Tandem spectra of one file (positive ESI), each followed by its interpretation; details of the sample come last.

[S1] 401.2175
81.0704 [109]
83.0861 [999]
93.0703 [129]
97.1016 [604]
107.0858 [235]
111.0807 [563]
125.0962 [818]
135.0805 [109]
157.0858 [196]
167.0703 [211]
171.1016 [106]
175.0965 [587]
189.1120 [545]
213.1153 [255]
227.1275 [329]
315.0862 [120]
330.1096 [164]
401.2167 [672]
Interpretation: Ion formula probably C20H33O8+. Elutes at 224 s.
Peaks:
401.2167 C20H33O8+ (precursor)
227.1275 C12H19O4+
189.1120 C9H17O4+
175.0965 C8H15O4+
171.1016 C9H15O3+
167.0703 C9H11O3+
157.0858 C8H13O3+
111.0807 C7H11O+
107.0858 C8H11+
97.1016 C7H13+
93.0703 C7H9+
83.0861 C6H11+
81.0704 C6H9+

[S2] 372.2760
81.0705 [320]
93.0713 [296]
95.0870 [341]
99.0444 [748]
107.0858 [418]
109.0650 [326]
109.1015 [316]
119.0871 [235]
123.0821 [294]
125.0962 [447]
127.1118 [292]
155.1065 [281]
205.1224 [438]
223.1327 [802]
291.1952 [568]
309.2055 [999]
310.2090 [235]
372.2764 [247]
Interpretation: Ion formula probably C20H38NO5+. This scan alone may not settle the call. Elutes at 225 s.
Peaks:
372.2764 C20H38NO5+ (precursor)
309.2055 C18H29O4+ (loss of C2H9NO)
291.1952 C18H27O3+ (loss of C2H11NO2)
155.1065 C9H15O2+
127.1118 C8H15O+
109.1015 C8H13+
109.0650 C7H9O+
107.0858 C8H11+
99.0444 C5H7O2+
81.0705 C6H9+

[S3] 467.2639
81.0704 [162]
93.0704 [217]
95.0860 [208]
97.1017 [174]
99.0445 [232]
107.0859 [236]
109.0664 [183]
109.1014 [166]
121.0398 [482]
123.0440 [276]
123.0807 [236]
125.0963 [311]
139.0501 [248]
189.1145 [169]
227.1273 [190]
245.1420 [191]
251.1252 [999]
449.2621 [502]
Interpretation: Ion formula probably C25H39O8+. This scan alone may not settle the call. Elutes at 226 s.

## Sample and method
Listed for the study as a whole: Homo sapiens, environmental samples
Instrument: Orbitrap (Q-Exactive)
Study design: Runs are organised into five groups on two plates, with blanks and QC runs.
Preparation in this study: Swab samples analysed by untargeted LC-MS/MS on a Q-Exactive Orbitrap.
Run details: material: swab
Accession: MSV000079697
